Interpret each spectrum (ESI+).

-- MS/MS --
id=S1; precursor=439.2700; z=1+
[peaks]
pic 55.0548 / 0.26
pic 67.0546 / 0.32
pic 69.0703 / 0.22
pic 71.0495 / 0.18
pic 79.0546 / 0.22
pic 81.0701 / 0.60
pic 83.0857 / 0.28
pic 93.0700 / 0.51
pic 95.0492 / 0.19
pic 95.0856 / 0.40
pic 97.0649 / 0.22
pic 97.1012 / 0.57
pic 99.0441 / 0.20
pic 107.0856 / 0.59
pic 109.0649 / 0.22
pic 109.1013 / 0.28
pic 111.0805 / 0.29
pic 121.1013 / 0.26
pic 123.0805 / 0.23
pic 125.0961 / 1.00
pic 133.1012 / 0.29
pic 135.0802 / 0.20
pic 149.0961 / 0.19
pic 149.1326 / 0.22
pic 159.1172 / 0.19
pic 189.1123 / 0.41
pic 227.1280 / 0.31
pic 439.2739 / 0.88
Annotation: Tentative formulas, best first: C24H39O7+ 0.43; C25H35N4O3+ 0.11. Small ions: 159.1172 C12H15+, 149.1326 C11H17+, 109.1013 C8H13+, 107.0856 C8H11+, 97.1012 C7H13+, 95.0856 C7H11+, 93.0700 C7H9+, 83.0857 C6H11+, 81.0701 C6H9+, 79.0546 C6H7+, 69.0703 C5H9+, 67.0546 C5H7+, 55.0548 C4H7+. Observed at 271 s.

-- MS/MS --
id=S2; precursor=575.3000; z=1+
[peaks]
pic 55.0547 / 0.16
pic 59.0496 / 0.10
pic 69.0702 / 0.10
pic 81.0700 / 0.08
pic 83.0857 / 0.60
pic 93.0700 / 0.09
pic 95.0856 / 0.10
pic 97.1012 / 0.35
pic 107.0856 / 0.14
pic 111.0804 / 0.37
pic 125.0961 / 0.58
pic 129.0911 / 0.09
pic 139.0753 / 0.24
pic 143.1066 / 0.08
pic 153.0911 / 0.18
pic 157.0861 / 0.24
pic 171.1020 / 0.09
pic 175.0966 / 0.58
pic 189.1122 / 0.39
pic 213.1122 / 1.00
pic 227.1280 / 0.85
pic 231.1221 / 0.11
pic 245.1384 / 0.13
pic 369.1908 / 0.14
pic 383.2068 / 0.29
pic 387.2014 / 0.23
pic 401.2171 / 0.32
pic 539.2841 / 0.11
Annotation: Small ions: 107.0856 C8H11+, 97.1012 C7H13+, 95.0856 C7H11+, 93.0700 C7H9+, 83.0857 C6H11+, 81.0700 C6H9+, 69.0702 C5H9+, 59.0496 C3H7O+, 55.0547 C4H7+. Observed at 272 s.

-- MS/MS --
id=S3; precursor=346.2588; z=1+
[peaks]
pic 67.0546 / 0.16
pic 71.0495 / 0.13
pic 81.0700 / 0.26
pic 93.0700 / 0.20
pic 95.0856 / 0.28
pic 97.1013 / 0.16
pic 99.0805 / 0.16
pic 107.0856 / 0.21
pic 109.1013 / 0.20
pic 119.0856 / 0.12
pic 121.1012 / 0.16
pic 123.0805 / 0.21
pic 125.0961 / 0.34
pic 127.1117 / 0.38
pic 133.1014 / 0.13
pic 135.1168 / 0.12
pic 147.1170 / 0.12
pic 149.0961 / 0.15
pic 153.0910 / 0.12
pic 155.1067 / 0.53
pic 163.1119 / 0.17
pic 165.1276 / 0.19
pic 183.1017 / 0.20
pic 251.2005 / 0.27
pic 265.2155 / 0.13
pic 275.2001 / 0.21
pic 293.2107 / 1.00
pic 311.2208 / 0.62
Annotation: C18H36NO5+; most likely C18H32O5 as [M+NH4]+. No structure assigned. Confidence 0.82. Observed at 273 s.
Assigned peaks: 311.2208: C18H31O4+ (H2O + NH3 lost); 293.2107: C18H29O3+ (2 H2O + NH3 lost); 275.2001: C18H27O2+ (H9NO3 lost); 265.2155: C17H29O2+ (CH7NO3 lost); 251.2005: C16H27O2+ (C2H9NO3 lost); 183.1017: C10H15O3+; 165.1276: C11H17O+; 163.1119: C11H15O+; 155.1067: C9H15O2+; 153.0910: C9H13O2+; 147.1170: C11H15+; 135.1168: C10H15+; 127.1117: C8H15O+; 119.0856: C9H11+; 109.1013: C8H13+; 107.0856: C8H11+; 99.0805: C6H11O+; 97.1013: C7H13+; 95.0856: C7H11+; 93.0700: C7H9+; 81.0700: C6H9+; 71.0495: C4H7O+; 67.0546: C5H7+

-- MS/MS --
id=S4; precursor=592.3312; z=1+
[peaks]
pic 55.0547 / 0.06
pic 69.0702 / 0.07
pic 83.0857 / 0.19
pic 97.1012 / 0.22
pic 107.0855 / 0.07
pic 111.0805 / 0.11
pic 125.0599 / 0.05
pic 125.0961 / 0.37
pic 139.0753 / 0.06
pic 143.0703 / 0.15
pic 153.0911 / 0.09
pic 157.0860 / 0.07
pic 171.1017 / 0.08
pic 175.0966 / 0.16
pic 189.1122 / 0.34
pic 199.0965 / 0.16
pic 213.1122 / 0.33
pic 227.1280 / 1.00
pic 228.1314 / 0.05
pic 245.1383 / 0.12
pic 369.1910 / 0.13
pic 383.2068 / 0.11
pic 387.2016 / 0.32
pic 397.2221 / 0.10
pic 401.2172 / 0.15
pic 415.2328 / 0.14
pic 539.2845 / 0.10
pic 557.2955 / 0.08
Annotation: Tentative composition C28H50NO12+. Observed at 273 s.
Assigned peaks: 557.2955: C28H45O11+ (H2O + NH3 lost); 539.2845: C28H43O10+ (2 H2O + NH3 lost); 415.2328: C21H35O8+; 401.2172: C20H33O8+; 397.2221: C21H33O7+; 387.2016: C19H31O8+; 383.2068: C20H31O7+; 369.1910: C19H29O7+; 245.1383: C12H21O5+; 227.1280: C12H19O4+; 213.1122: C11H17O4+; 199.0965: C10H15O4+; 189.1122: C9H17O4+; 175.0966: C8H15O4+; 171.1017: C9H15O3+; 157.0860: C8H13O3+; 153.0911: C9H13O2+; 143.0703: C7H11O3+; 139.0753: C8H11O2+; 125.0599: C7H9O2+; 111.0805: C7H11O+; 107.0855: C8H11+; 97.1012: C7H13+; 83.0857: C6H11+; 69.0702: C5H9+; 55.0547: C4H7+

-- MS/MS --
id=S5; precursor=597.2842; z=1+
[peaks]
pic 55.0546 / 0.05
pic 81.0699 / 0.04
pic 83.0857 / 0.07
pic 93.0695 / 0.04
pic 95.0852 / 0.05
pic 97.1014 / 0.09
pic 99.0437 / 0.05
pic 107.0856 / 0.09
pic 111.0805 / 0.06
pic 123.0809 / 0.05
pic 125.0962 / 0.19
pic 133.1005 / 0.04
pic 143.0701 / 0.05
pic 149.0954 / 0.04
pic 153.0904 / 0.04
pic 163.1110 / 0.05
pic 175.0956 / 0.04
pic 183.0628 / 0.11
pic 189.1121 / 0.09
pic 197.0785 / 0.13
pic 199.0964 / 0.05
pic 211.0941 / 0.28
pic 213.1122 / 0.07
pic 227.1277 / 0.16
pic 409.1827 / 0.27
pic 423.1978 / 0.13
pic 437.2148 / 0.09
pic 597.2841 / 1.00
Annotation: Tentative composition C28H46NaO12+. Observed at 273 s.
Assigned peaks: 597.2841: precursor; 423.1978: C20H32NaO8+; 409.1827: C19H30NaO8+; 227.1277: C12H19O4+; 213.1122: C11H17O4+; 211.0941: C9H16NaO4+; 199.0964: C10H15O4+; 197.0785: C8H14NaO4+; 189.1121: C9H17O4+; 183.0628: C7H12NaO4+; 175.0956: C8H15O4+; 163.1110: C11H15O+; 153.0904: C9H13O2+; 143.0701: C7H11O3+; 111.0805: C7H11O+; 107.0856: C8H11+; 99.0437: C5H7O2+; 97.1014: C7H13+; 95.0852: C7H11+; 93.0695: C7H9+; 83.0857: C6H11+; 81.0699: C6H9+; 55.0546: C4H7+

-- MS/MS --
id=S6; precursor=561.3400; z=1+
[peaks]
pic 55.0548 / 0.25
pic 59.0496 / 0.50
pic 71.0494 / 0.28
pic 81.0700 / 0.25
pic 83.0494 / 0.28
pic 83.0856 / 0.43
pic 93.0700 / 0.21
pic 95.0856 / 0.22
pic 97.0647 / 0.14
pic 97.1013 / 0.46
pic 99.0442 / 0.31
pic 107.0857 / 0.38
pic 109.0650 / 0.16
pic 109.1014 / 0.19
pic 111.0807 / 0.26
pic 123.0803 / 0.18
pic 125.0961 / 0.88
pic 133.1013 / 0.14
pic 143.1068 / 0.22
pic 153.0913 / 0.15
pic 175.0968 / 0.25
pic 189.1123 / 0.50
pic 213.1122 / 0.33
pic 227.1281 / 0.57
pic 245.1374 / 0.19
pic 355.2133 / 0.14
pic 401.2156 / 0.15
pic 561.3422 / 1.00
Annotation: Tentative composition C30H50NaO8+. Another ion of the same compound would help confirm this. Confidence 0.80. Observed at 274 s.
Assigned peaks: 561.3422: precursor; 355.2133: C19H31O6+; 227.1281: C12H19O4+; 213.1122: C11H17O4+; 189.1123: C9H17O4+; 175.0968: C8H15O4+; 153.0913: C9H13O2+; 143.1068: C8H15O2+; 111.0807: C7H11O+; 109.1014: C8H13+; 109.0650: C7H9O+; 107.0857: C8H11+; 99.0442: C5H7O2+; 97.1013: C7H13+; 97.0647: C6H9O+; 95.0856: C7H11+; 93.0700: C7H9+; 83.0856: C6H11+; 83.0494: C5H7O+; 81.0700: C6H9+; 71.0494: C4H7O+; 59.0496: C3H7O+; 55.0548: C4H7+

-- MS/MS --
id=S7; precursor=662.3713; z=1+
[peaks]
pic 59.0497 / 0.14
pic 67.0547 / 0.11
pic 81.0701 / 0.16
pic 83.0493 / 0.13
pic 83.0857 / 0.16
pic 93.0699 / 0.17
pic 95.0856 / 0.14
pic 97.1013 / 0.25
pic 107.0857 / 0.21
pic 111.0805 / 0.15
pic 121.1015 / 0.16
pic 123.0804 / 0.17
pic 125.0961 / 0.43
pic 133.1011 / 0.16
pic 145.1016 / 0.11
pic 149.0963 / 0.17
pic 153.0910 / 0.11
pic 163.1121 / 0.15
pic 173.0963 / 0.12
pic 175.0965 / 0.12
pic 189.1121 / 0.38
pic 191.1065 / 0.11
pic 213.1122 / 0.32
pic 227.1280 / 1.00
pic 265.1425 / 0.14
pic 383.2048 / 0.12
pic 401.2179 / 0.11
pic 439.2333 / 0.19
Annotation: Tentative composition C32H56NO13+. This scan alone may not settle the call. Confidence 0.71. Observed at 274 s.
Assigned peaks: 439.2333: C23H35O8+; 401.2179: C20H33O8+; 383.2048: C20H31O7+; 265.1425: C15H21O4+; 227.1280: C12H19O4+; 213.1122: C11H17O4+; 191.1065: C12H15O2+; 189.1121: C9H17O4+; 175.0965: C8H15O4+; 173.0963: C12H13O+; 163.1121: C11H15O+; 153.0910: C9H13O2+; 145.1016: C11H13+; 111.0805: C7H11O+; 107.0857: C8H11+; 97.1013: C7H13+; 95.0856: C7H11+; 93.0699: C7H9+; 83.0857: C6H11+; 83.0493: C5H7O+; 81.0701: C6H9+; 67.0547: C5H7+; 59.0497: C3H7O+

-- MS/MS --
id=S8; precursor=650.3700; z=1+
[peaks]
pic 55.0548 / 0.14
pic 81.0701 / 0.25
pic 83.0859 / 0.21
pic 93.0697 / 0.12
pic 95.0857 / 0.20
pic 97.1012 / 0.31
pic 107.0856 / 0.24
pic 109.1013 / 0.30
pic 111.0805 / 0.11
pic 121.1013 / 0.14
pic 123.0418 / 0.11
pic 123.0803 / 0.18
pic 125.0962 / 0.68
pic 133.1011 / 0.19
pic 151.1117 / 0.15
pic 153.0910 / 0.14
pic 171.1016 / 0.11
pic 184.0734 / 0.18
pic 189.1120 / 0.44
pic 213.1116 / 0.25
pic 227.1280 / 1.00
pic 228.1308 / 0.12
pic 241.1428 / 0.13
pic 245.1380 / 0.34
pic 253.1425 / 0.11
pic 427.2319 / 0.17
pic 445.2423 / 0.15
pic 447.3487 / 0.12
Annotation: Tentative composition C31H56NO13+. Observed at 274 s.
Assigned peaks: 447.3487: C28H47O4+; 445.2423: C22H37O9+; 427.2319: C22H35O8+; 253.1425: C14H21O4+; 245.1380: C12H21O5+; 241.1428: C13H21O4+; 227.1280: C12H19O4+; 213.1116: C11H17O4+; 189.1120: C9H17O4+; 184.0734: C9H12O4+•; 171.1016: C9H15O3+; 153.0910: C9H13O2+; 151.1117: C10H15O+; 111.0805: C7H11O+; 109.1013: C8H13+; 107.0856: C8H11+; 97.1012: C7H13+; 95.0857: C7H11+; 93.0697: C7H9+; 83.0859: C6H11+; 81.0701: C6H9+; 55.0548: C4H7+

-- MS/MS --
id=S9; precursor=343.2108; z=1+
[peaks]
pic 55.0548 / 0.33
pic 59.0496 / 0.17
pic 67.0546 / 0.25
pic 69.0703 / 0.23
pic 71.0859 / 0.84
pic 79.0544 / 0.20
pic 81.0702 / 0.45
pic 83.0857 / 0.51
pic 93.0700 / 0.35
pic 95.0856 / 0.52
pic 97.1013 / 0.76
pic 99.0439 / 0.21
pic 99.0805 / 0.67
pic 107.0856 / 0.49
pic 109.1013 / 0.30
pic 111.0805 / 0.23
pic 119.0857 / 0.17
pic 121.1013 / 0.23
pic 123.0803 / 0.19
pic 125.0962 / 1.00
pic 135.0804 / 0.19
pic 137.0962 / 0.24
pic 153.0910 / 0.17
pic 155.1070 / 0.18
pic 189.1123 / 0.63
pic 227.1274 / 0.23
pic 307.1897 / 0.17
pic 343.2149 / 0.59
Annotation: Tentative formulas, best first: C18H31O6+ 0.73. If C18H31O6+: peaks explained: 307.1897 C18H27O4+, 227.1274 C12H19O4+, 189.1123 C9H17O4+, 155.1070 C9H15O2+, 153.0910 C9H13O2+, 137.0962 C9H13O+, 119.0857 C9H11+, 111.0805 C7H11O+, 109.1013 C8H13+, 107.0856 C8H11+, 99.0805 C6H11O+, 99.0439 C5H7O2+, 97.1013 C7H13+, 95.0856 C7H11+, 93.0700 C7H9+, 83.0857 C6H11+, 81.0702 C6H9+, 79.0544 C6H7+, 71.0859 C5H11+, 69.0703 C5H9+, 67.0546 C5H7+, 59.0496 C3H7O+, 55.0548 C4H7+. Precursor loses 2 H2O to 307.1897. Observed at 275 s.

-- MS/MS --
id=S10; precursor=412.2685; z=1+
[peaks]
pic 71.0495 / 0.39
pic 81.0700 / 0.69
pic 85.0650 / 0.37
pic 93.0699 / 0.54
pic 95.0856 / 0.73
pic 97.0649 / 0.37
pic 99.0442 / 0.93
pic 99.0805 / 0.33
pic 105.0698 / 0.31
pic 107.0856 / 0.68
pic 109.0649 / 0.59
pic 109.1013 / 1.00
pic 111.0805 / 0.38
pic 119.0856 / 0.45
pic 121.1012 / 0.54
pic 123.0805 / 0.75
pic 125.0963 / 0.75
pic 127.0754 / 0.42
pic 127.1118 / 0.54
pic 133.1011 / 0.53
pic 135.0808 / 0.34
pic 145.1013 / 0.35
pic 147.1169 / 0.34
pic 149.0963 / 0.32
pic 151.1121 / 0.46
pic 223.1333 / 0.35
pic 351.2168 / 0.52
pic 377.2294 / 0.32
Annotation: Tentative formulas, best first: C22H38NO6+ 0.65. If C22H38NO6+: assigned ions: 351.2168 C20H31O5+, 223.1333 C13H19O3+, 151.1121 C10H15O+, 147.1169 C11H15+, 145.1013 C11H13+, 127.1118 C8H15O+, 127.0754 C7H11O2+, 119.0856 C9H11+, 111.0805 C7H11O+, 109.1013 C8H13+, 109.0649 C7H9O+, 107.0856 C8H11+, 105.0698 C8H9+, 99.0805 C6H11O+, 99.0442 C5H7O2+, 97.0649 C6H9O+, 95.0856 C7H11+, 93.0699 C7H9+, 85.0650 C5H9O+, 81.0700 C6H9+, 71.0495 C4H7O+. Observed at 275 s.

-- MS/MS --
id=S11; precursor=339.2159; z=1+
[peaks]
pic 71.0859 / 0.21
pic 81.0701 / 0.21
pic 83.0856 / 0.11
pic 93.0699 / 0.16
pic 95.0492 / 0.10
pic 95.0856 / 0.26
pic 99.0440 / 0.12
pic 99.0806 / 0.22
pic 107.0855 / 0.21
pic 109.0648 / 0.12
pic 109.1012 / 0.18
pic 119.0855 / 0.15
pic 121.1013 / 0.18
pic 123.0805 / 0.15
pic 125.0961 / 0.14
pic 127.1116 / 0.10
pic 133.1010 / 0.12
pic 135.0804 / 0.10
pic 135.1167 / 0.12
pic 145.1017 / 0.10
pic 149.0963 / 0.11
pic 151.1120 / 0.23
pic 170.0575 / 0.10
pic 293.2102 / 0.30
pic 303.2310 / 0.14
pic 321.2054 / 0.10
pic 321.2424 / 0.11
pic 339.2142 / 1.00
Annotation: Tentative composition C19H31O5+. This scan alone may not settle the call. Confidence 0.87. Observed at 275 s.
Assigned peaks: 339.2142: precursor; 321.2054: C19H29O4+ (H2O lost); 293.2102: C18H29O3+ (CH2O2 lost); 170.0575: C8H10O4+•; 151.1120: C10H15O+; 145.1017: C11H13+; 135.1167: C10H15+; 127.1116: C8H15O+; 119.0855: C9H11+; 109.1012: C8H13+; 109.0648: C7H9O+; 107.0855: C8H11+; 99.0806: C6H11O+; 99.0440: C5H7O2+; 95.0856: C7H11+; 95.0492: C6H7O+; 93.0699: C7H9+; 83.0856: C6H11+; 81.0701: C6H9+; 71.0859: C5H11+

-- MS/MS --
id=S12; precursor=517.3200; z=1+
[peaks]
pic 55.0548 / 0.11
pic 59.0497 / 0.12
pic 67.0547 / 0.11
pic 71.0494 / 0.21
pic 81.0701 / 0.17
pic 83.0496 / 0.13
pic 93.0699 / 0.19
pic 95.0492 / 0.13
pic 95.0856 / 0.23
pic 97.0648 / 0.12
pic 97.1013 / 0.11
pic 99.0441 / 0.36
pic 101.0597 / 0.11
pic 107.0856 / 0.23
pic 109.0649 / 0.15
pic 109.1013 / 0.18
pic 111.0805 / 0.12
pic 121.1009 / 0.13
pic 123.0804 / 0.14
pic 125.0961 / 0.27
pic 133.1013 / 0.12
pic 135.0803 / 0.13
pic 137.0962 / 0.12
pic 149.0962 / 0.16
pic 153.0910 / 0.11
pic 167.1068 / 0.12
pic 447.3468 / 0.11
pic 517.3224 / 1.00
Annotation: Tentative composition C26H46NO9+. What was isolated is the M+1 isotope of that ion. Confidence 0.82. Observed at 276 s.

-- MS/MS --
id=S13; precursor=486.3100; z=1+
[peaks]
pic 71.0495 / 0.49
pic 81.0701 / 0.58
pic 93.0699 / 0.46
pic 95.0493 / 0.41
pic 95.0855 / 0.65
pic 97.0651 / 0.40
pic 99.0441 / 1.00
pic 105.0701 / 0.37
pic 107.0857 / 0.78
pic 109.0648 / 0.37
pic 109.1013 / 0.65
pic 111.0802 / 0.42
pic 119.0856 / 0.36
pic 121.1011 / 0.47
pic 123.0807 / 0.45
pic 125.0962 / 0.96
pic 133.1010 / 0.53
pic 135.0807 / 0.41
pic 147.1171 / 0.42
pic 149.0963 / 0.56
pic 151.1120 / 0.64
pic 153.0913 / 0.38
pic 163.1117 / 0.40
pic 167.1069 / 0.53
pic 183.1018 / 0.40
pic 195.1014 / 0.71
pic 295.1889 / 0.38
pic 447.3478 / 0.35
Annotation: Small ions: 147.1171 C11H15+, 119.0856 C9H11+, 109.1013 C8H13+, 107.0857 C8H11+, 105.0701 C8H9+, 95.0855 C7H11+, 93.0699 C7H9+, 81.0701 C6H9+, 71.0495 C4H7O+. Observed at 276 s.

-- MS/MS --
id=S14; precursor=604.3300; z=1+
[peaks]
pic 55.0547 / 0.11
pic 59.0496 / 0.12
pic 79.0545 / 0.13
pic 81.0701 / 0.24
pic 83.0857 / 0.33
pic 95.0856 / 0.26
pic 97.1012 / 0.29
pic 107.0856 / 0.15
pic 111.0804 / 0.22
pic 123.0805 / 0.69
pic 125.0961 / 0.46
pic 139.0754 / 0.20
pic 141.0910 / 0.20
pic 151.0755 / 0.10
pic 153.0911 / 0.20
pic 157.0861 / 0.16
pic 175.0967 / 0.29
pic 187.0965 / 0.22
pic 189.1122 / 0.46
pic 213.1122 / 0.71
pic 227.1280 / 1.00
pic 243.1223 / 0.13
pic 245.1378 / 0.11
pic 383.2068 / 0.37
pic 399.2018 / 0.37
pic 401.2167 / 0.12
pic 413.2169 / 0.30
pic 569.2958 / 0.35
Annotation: Tentative formulas, best first: C29H50NO12+ 0.12. Precursor loses H2O + NH3 to 569.2958. Small ions: 107.0856 C8H11+, 97.1012 C7H13+, 95.0856 C7H11+, 83.0857 C6H11+, 81.0701 C6H9+, 79.0545 C6H7+, 59.0496 C3H7O+, 55.0547 C4H7+. Observed at 276 s.

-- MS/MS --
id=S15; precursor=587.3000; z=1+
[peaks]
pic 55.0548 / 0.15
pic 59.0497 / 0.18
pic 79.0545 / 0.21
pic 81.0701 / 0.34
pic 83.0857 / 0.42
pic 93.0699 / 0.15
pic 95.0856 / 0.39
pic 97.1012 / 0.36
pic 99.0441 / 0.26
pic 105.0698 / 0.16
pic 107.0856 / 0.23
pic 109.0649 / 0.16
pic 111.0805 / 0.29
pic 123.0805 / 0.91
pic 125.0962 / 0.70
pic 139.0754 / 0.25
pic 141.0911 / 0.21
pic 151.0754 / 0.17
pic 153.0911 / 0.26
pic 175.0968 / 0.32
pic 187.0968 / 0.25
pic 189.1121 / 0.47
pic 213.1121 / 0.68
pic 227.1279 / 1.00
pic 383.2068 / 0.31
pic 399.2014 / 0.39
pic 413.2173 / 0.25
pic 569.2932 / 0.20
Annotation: Tentative formulas, best first: C29H48O10P+ 0.60. If right, neutral C29H47O10P, [M+H]+. If C29H48O10P+: peaks explained: 383.2068 C20H31O7+, 227.1279 C12H19O4+, 213.1121 C11H17O4+, 189.1121 C9H17O4+, 187.0968 C9H15O4+, 175.0968 C8H15O4+, 153.0911 C9H13O2+, 151.0754 C9H11O2+, 141.0911 C8H13O2+, 139.0754 C8H11O2+, 111.0805 C7H11O+, 109.0649 C7H9O+, 107.0856 C8H11+, 105.0698 C8H9+, 99.0441 C5H7O2+, 97.1012 C7H13+, 95.0856 C7H11+, 93.0699 C7H9+, 83.0857 C6H11+, 81.0701 C6H9+, 79.0545 C6H7+, 59.0497 C3H7O+, 55.0548 C4H7+. Observed at 276 s.

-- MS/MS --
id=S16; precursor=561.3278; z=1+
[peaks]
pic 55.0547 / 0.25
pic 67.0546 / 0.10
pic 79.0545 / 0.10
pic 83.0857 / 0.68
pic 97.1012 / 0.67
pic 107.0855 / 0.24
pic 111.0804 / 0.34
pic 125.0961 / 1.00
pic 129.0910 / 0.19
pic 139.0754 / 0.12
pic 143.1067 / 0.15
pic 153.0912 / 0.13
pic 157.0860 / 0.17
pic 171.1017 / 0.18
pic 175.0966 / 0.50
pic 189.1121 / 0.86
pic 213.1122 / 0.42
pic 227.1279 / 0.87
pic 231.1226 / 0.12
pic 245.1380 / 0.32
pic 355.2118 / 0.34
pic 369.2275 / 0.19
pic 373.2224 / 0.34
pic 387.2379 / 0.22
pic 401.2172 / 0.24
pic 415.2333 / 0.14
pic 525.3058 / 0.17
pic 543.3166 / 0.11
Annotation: Tentative composition C28H49O11+. Observed at 277 s.
Assigned peaks: 543.3166: C28H47O10+ (H2O lost); 525.3058: C28H45O9+ (2 H2O lost); 415.2333: C21H35O8+; 401.2172: C20H33O8+; 387.2379: C20H35O7+; 373.2224: C19H33O7+; 369.2275: C20H33O6+; 355.2118: C19H31O6+; 245.1380: C12H21O5+; 231.1226: C11H19O5+; 227.1279: C12H19O4+; 213.1122: C11H17O4+; 189.1121: C9H17O4+; 175.0966: C8H15O4+; 171.1017: C9H15O3+; 157.0860: C8H13O3+; 153.0912: C9H13O2+; 143.1067: C8H15O2+; 139.0754: C8H11O2+; 129.0910: C7H13O2+; 111.0804: C7H11O+; 107.0855: C8H11+; 97.1012: C7H13+; 83.0857: C6H11+; 79.0545: C6H7+; 67.0546: C5H7+; 55.0547: C4H7+

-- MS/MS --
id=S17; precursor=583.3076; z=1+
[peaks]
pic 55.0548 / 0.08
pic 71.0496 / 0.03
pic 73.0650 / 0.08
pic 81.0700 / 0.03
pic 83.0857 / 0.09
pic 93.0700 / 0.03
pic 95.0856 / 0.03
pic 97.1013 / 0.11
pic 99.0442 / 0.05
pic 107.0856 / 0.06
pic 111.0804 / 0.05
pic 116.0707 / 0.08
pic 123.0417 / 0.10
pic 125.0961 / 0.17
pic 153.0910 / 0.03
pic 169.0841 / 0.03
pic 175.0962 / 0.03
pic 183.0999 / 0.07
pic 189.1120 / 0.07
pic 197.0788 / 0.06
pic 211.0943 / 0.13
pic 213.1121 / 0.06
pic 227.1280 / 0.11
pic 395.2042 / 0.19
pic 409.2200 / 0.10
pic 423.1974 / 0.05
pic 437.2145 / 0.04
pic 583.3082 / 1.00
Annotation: Tentative composition C28H48NaO11+. Confidence 0.57. Observed at 277 s.
Assigned peaks: 583.3082: precursor; 437.2145: C21H34NaO8+; 423.1974: C20H32NaO8+; 227.1280: C12H19O4+; 213.1121: C11H17O4+; 211.0943: C9H16NaO4+; 197.0788: C8H14NaO4+; 189.1120: C9H17O4+; 183.0999: C8H16NaO3+; 175.0962: C8H15O4+; 169.0841: C7H14NaO3+; 153.0910: C9H13O2+; 123.0417: C5H8NaO2+; 111.0804: C7H11O+; 107.0856: C8H11+; 99.0442: C5H7O2+; 97.1013: C7H13+; 95.0856: C7H11+; 93.0700: C7H9+; 83.0857: C6H11+; 81.0700: C6H9+; 73.0650: C4H9O+; 71.0496: C4H7O+; 55.0548: C4H7+

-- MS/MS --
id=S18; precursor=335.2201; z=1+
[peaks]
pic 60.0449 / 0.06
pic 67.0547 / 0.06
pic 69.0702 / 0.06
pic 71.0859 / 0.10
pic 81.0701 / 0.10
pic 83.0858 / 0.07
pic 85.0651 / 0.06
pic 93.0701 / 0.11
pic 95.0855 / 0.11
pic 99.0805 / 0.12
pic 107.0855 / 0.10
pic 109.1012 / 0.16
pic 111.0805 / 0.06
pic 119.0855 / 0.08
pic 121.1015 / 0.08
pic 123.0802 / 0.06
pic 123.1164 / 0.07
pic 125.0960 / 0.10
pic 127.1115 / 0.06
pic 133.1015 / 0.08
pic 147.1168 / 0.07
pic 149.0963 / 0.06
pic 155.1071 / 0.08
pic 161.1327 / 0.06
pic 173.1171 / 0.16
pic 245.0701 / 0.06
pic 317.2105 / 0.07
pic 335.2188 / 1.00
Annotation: Precursor loses H2O to 317.2105. Small ions: 161.1327 C12H17+, 155.1071 C9H15O2+, 147.1168 C11H15+, 123.1164 C9H15+, 119.0855 C9H11+, 109.1012 C8H13+, 107.0855 C8H11+, 95.0855 C7H11+, 93.0701 C7H9+, 83.0858 C6H11+, 81.0701 C6H9+, 71.0859 C5H11+, 69.0702 C5H9+, 67.0547 C5H7+, 60.0449 C2H6NO+. Observed at 278 s.

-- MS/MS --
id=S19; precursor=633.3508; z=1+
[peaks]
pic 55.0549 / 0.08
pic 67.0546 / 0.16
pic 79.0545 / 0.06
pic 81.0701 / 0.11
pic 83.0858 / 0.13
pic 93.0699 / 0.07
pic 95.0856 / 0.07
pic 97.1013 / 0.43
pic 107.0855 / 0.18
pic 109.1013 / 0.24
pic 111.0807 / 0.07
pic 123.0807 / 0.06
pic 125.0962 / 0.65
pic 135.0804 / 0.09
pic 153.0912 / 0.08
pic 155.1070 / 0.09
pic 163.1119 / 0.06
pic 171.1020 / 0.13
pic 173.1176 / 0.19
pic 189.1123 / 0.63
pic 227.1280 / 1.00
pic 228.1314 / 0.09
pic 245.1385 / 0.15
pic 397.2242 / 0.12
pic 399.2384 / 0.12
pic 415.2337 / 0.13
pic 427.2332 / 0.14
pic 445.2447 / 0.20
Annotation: Tentative formulas, best first: C31H53O13+ 0.15. Small ions: 109.1013 C8H13+, 107.0855 C8H11+, 97.1013 C7H13+, 95.0856 C7H11+, 93.0699 C7H9+, 83.0858 C6H11+, 81.0701 C6H9+, 79.0545 C6H7+, 67.0546 C5H7+, 55.0549 C4H7+. Observed at 279 s.

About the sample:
Organism or sample type: Homo sapiens
Acquired on: Q Exactive
Run details: extract: ethanol-water (9:1); clinical group: healthy; material: nasal cavity; method: C18 positive ESI, Q Exactive
Title: Amerindians UrbanizationGradient
Keywords: feces, urine, skin, urban
Accession: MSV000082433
